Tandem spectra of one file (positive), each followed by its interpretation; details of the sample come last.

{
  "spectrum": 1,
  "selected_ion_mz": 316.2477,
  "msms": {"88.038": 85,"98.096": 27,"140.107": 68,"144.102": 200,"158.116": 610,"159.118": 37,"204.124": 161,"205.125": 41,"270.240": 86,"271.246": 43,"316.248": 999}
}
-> Ion formula C17H34NO4+; adduct and structure open. This scan alone may not settle the call. It comes off at 178 s.
Peaks: 316.248 precursor | 204.124 C9H18NO4+ | 158.116 C8H16NO2+ | 144.102 C7H14NO2+ | 140.107 C8H14NO+ | 98.096 C6H12N+

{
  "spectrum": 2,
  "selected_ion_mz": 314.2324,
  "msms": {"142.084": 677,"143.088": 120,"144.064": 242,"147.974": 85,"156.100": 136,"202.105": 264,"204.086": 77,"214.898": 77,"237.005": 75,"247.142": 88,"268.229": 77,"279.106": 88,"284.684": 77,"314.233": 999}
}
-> Ion formula probably C17H32NO4+. This scan alone may not settle the call. Some main peaks are unassigned, so the spectrum may be mixed. It comes off at 167 s.

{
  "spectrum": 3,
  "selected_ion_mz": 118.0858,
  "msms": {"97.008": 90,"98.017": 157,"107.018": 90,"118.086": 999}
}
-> Ion formula probably C5H12NO2+. It comes off at 127 s.

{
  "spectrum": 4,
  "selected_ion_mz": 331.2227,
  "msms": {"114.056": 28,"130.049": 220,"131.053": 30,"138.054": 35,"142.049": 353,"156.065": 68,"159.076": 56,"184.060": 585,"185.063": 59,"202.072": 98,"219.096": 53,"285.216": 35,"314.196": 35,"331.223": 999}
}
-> Ion C16H31N2O5+, likely [M+H]+ of C16H30N2O5; structure open. It comes off at 158 s.
Ranked candidates for C16H30N2O5 [M+H]+: CCCCC(CC)COC(=O)CCNC(CCC(N)=O)C(=O)O (in silico): 10% | CCCCCCCCOC(=O)CCNC(CCC(N)=O)C(=O)O (in silico): 3% | not listed: 87%
Peaks: 331.223 precursor | 314.196 C16H28NO5+ | 285.216 C15H29N2O3+ | 202.072 C8H12NO5+ | 159.076 C6H11N2O3+ | 156.065 C7H10NO3+ | 142.049 C6H8NO3+ | 138.054 C7H8NO2+ | 130.049 C5H8NO3+

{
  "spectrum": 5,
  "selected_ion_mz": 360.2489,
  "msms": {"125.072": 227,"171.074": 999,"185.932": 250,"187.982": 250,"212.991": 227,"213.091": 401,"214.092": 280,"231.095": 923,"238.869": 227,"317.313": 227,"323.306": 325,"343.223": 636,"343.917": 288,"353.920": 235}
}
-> Losses from the precursor: NH3 to 343.223. It comes off at 155 s.

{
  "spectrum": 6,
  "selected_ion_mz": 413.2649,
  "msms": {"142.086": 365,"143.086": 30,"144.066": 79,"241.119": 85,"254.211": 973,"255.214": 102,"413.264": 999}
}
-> Ion formula probably C24H38NaO4+. This ion alone may not settle the call. Some main peaks are unassigned, so the spectrum may be mixed. It comes off at 158 s.

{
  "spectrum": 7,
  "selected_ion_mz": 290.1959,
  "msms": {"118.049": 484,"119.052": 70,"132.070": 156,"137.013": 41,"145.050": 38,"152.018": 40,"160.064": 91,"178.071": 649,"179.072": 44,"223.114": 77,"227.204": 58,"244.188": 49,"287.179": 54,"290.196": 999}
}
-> Ion formula probably C14H28NO5+. This scan alone may not settle the call. It comes off at 159 s.
Peaks: 290.196 precursor | 178.071 C6H12NO5+ | 145.050 C6H9O4+ | 118.049 C4H8NO3+

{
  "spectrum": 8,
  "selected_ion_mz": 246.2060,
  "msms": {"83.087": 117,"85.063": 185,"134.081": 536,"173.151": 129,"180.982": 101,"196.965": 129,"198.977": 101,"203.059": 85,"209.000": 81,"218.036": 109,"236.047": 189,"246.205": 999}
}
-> Ion C13H28NO3+, likely [M+H]+ of C13H27NO3; structure open. It comes off at 158 s.

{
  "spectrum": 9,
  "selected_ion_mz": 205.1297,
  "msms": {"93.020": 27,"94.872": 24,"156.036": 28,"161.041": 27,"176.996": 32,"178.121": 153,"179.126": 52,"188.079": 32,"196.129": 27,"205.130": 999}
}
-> Ion formula probably C10H18N2NaO+. This ion alone may not settle the call. It comes off at 150 s.

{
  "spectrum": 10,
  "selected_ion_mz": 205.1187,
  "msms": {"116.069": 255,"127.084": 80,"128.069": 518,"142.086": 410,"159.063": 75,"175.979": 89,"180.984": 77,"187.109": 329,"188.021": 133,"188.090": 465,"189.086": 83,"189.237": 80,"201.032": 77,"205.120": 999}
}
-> Ion formula probably C8H17N2O4+. Likely class: Carboxylic acids and derivatives. This scan alone may not settle the call. It comes off at 145 s.
Ranked candidates for C8H16N2O4 [M+H]+: 2-amino-5-(2-methoxyethylamino)-5-oxopentanoic acid, COCCNC(=O)CCC(N)C(=O)O: 7% | 2-amino-5-(2-carboxyethylamino)pentanoic acid, NC(CCCNCCC(=O)O)C(=O)O: 3% | not listed: 90%
Peaks: 205.120 precursor | 189.086 C7H13N2O4+ | 188.090 C8H14NO4+ | 187.109 C8H15N2O3+ | 142.086 C7H12NO2+ | 128.069 C6H10NO2+

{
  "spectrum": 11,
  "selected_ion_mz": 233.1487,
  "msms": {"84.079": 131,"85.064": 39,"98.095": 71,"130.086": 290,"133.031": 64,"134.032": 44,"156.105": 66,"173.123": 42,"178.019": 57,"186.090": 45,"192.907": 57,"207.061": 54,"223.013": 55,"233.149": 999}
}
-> Ion formula probably C10H21N2O4+. This scan alone may not settle the call. It comes off at 146 s.

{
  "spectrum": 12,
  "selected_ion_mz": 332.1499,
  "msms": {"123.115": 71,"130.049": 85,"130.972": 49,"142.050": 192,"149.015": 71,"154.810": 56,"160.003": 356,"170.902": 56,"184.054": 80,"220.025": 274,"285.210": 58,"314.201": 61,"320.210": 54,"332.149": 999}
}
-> Unassigned. It comes off at 161 s.

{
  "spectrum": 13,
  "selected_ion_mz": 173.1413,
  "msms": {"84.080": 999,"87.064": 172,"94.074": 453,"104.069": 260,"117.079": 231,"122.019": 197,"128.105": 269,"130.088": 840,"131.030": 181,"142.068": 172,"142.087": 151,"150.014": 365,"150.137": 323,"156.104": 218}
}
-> Losses from the precursor: C4H8 to 117.079. It comes off at 146 s.

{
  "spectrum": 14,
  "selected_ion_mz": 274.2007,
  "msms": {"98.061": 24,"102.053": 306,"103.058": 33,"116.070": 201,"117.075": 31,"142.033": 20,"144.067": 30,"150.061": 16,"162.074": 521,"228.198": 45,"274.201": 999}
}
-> Ion formula probably C14H28NO4+. This scan alone may not settle the call. It comes off at 161 s.

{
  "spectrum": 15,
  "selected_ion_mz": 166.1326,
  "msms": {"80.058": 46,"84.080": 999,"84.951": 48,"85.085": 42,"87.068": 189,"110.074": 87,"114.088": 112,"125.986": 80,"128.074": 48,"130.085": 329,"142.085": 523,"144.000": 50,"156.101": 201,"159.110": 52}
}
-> Ion formula probably C9H16N3+. Some main peaks are unassigned, so the spectrum may be mixed. It comes off at 146 s.

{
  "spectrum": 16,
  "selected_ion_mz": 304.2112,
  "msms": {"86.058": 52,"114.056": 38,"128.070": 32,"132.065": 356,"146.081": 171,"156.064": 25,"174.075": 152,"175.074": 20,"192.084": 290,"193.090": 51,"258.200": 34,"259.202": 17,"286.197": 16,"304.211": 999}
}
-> No confident match or formula. It comes off at 161 s.

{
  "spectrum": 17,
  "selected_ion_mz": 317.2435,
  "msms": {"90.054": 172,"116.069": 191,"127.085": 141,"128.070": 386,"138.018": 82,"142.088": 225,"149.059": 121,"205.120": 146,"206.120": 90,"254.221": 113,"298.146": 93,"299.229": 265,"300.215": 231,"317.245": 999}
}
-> Ion formula probably C16H33N2O4+. It comes off at 145 s.

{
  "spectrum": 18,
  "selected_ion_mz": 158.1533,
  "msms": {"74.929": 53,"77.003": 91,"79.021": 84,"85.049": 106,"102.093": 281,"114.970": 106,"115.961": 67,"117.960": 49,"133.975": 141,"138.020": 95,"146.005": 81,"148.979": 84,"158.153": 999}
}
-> Ion formula probably C9H20NO+. This scan alone may not settle the call. It comes off at 181 s.

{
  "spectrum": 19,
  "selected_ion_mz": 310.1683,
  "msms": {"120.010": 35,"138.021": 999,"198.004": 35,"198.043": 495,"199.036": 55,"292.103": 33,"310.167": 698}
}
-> Ranked ion formulas (unconfirmed): C13H28NO5S+ (65% of fragment height). If right, neutral C13H27NO5S, [M+H]+. Assuming C13H28NO5S+: fragments: 198.043 C5H12NO5S+, 138.021 C3H8NO3S+. It comes off at 160 s.

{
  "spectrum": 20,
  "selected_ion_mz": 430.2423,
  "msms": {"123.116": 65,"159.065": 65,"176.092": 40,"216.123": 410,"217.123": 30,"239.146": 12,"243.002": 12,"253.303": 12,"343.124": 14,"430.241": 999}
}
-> Likely COC(=O)CCC(=O)OCCN1C(C)(C)CC(OC(=O)CCC(=O)OC)CC1(C)C (C21H35NO8, [M+H]+). It comes off at 134 s.
Ranked candidates for C21H35NO8 [M+H]+: COC(=O)CCC(=O)OCCN1C(C)(C)CC(OC(=O)CCC(=O)OC)CC1(C)C: 75% | not listed: 25%
Peaks: 430.241 precursor | 217.123 C14H17O2+ | 216.123 C10H18NO4+ | 176.092 C7H14NO4+ | 159.065 C7H11O4+ from *CCOC(=O)CCC(=O)OC | 123.116 C9H15+

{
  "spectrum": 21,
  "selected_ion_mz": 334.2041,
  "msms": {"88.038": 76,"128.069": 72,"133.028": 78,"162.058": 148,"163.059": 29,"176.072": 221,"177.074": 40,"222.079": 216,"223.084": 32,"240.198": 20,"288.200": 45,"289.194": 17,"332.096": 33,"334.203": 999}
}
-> Ion C16H32NO4S+, likely [M+H]+ of C16H31NO4S; structure open. It comes off at 173 s.
Peaks: 334.203 precursor | 288.200 C15H30NO2S+ | 240.198 C14H26NO2+ | 222.079 C8H16NO4S+ | 162.058 C6H12NO2S+ | 133.028 C8H5O2+ | 128.069 C6H10NO2+ | 88.038 C3H6NO2+

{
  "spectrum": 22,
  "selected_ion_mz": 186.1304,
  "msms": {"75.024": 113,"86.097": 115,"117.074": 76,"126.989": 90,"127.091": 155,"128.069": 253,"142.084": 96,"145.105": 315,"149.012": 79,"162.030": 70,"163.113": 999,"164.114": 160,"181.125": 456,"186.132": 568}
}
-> No annotation. It comes off at 165 s.

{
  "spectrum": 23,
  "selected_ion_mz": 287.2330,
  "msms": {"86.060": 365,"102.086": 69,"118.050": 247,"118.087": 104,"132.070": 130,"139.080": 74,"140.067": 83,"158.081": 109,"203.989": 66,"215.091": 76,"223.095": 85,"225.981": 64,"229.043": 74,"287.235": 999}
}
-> Ion formula probably C15H31N2O3+. This ion alone may not settle the call. It comes off at 157 s.

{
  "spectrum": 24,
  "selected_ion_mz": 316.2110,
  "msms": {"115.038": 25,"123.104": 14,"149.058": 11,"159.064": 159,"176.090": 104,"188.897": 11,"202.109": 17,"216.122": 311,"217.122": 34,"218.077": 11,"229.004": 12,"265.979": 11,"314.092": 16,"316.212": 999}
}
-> [M+H]+ of C16H29NO5; best candidate, uncertain: COC(=O)CCC(=O)OCCN1C(C)(C)CC(O)CC1(C)C. It comes off at 113 s.
Ranked candidates for C16H29NO5 [M+H]+: COC(=O)CCC(=O)OCCN1C(C)(C)CC(O)CC1(C)C: 61% | C=C(CC(=O)OC)OOCCN1C(C)(C)CC(O)CC1(C)C: 6% | COC(=O)CCC(=O)OCCN1C(C)(C)CCC(O)C1(C)C: 3% | not listed: 30%
Peaks: 316.212 precursor | 217.122 C14H17O2+ | 216.122 C10H18NO4+ | 202.109 C9H16NO4+ | 176.090 C7H14NO4+ | 115.038 C5H7O3+

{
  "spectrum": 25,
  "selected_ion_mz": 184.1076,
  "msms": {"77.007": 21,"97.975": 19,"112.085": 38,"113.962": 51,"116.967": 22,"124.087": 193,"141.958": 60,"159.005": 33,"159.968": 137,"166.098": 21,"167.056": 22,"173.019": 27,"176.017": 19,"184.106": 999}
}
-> Losses from the precursor: H2O to 166.098, C2H4O2 to 124.087. It comes off at 139 s.

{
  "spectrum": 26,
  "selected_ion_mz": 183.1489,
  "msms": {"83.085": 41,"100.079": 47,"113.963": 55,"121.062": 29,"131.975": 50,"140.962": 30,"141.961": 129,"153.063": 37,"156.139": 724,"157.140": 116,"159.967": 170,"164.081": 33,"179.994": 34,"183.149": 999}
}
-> Ion C10H19N2O+, likely [M+H]+ of C10H18N2O; structure open. This scan alone may not settle the call. It comes off at 152 s.
Peaks: 183.149 precursor | 156.139 C9H18NO+ | 83.085 C6H11+

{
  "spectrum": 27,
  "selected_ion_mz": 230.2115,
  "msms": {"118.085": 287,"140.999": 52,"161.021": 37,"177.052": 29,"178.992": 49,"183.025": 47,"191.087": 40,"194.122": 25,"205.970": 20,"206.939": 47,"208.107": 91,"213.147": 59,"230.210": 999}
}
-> Ion C13H28NO2+, likely [M+H]+ of C13H27NO2; structure open. It comes off at 164 s.

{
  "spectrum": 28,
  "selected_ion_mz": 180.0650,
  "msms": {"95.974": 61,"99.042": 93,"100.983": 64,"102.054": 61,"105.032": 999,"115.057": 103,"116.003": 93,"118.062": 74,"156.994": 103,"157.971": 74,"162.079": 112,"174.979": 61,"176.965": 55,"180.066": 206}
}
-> Ion formula probably C9H10NO3+. It comes off at 118 s.
Peaks: 180.066 precursor | 105.032 C7H5O+

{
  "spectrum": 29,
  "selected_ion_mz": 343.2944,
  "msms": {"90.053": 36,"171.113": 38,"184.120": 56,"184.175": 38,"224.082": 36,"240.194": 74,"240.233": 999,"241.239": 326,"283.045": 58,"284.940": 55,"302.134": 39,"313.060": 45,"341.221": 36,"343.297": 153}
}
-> Ion formula probably C19H39N2O3+. Likely class: Carboxylic acids and derivatives. It comes off at 184 s.
Peaks: 343.297 precursor | 240.233 C15H30NO+ | 240.194 C14H26NO2+

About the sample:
Organism: Mus musculus
Acquired on: Bruker impact HD (Q-TOF)
Study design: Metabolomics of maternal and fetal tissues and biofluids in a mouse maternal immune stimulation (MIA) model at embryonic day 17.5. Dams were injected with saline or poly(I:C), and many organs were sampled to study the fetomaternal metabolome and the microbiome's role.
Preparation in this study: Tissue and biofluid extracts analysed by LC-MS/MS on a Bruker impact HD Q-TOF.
Time: embryonic day 17.5
Project: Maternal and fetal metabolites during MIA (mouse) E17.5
Keywords: Microbiome, pregnancy, fetomaternal
